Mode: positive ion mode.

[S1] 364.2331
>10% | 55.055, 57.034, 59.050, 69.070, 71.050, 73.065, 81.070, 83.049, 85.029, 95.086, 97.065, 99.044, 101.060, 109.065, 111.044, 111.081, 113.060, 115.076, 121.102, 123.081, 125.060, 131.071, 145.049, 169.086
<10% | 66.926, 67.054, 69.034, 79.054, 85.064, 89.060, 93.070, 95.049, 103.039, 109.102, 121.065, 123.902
C17H34NO7+; most likely C17H30O7 as [M+NH4]+. No structure assigned. (p = 0.88). RT 172 s.

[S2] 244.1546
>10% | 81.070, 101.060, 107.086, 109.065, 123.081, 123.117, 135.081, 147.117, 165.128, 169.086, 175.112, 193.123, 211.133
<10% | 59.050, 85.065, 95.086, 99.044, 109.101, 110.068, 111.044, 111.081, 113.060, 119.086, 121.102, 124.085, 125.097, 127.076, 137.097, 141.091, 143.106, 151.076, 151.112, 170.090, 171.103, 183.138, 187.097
C12H22NO4+; most likely C12H18O4 as [M+NH4]+. No structure assigned. (p = 0.89). RT 175 s.

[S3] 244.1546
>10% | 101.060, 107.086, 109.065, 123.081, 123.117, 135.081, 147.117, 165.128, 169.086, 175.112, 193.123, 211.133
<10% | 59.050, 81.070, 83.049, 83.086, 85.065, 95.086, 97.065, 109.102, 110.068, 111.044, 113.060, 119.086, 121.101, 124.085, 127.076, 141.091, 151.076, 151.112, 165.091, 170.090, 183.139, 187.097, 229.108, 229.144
C12H22NO4+; most likely C12H18O4 as [M+NH4]+. No structure assigned. (p = 0.90). RT 174 s.

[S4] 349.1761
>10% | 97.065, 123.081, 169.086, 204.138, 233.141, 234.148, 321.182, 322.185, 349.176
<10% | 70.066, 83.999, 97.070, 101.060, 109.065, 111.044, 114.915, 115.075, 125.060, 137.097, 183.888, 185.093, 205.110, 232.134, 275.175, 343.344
Losses from the precursor: CO to 321.182. Tentative composition C18H25N2O5+. This ion alone may not settle the call. (p = 0.65). RT 170 s.

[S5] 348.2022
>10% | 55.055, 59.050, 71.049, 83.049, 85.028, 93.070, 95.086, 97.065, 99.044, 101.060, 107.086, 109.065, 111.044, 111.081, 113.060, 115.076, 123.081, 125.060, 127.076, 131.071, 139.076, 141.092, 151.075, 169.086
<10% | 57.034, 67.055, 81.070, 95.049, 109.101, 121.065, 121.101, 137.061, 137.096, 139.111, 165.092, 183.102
C16H30NO7+; most likely C16H26O7 as [M+NH4]+. No structure assigned. (p = 0.84). RT 174 s.

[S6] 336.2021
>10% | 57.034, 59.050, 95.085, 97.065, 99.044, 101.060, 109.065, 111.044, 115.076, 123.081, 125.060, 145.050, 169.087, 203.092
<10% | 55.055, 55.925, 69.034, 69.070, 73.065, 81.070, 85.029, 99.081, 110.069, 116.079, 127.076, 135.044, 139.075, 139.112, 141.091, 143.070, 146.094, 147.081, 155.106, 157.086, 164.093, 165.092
C15H30NO7+; most likely C15H26O7 as [M+NH4]+. No structure assigned. (p = 0.88). RT 173 s.

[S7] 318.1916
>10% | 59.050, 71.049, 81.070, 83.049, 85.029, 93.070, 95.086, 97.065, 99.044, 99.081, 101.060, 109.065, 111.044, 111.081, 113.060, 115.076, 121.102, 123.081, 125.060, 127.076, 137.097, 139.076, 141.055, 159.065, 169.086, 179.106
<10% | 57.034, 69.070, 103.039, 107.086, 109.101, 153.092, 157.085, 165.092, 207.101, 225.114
C15H28NO6+; most likely C15H24O6 as [M+NH4]+. No structure assigned. (p = 0.89). RT 174 s.

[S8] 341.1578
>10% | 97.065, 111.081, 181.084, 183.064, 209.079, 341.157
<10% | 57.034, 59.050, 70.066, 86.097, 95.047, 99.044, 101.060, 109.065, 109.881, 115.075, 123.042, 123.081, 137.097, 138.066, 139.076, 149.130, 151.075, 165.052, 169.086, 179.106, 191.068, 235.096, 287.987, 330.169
C15H26NaO7+; most likely C15H26O7 as [M+Na]+. No structure assigned. (p = 0.77). RT 171 s.

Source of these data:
Sample origin: Homo sapiens
Instrument: Q Exactive
Run details: material: tooth crown (enamel and dentin); treatment: peroxymonosulfate bleaching; method: C18 LC-MS/MS positive mode DDA, Q Exactive
Title: phase 3 300 human teeth samples
Keywords: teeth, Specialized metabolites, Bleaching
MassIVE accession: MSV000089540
